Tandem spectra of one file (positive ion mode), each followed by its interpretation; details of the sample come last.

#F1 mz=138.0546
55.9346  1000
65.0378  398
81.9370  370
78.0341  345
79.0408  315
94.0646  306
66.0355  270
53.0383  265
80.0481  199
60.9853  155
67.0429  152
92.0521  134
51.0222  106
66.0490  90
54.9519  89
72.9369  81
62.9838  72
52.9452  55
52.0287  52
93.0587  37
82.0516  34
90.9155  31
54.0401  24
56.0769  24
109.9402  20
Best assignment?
Ion formula C7H8NO2+; adduct and structure open. Class: Pyridines and derivatives. Elutes at 4 s.
Annotated peaks: 51.0222 C4H3+ | 53.0383 C4H5+ | 65.0378 C5H5+ | 78.0341 C5H4N+ | 80.0481 C5H6N+ | 94.0646 C6H8N+

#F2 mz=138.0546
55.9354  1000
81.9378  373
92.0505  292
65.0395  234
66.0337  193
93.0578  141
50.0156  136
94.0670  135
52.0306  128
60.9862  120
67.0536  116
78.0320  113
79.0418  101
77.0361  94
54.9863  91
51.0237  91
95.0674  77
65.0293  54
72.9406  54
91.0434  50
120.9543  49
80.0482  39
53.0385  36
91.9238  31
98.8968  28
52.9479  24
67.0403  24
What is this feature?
Ion formula C7H8NO2+; adduct and structure open. Some main peaks are unassigned, so the spectrum may be mixed. Elutes at 5 s.

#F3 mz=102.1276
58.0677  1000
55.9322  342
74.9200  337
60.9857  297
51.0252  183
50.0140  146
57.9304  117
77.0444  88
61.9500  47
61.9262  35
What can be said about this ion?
Ion formula C6H16N+; adduct and structure open. A better scan would help confirm this. Some main peaks are unassigned, so the spectrum may be mixed. Elutes at 3 s.

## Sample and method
Study organism: Marine sponges, algae and tunicates
Preparation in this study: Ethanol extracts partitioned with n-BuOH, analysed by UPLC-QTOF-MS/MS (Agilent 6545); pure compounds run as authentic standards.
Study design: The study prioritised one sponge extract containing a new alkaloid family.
Sample metadata: method: UPLC-QTOF MS/MS, Agilent 6545; material: marine sponge n-BuOH extract; extract: n-BuOH partition of EtOH extract
Title: Marine Specimens Lab
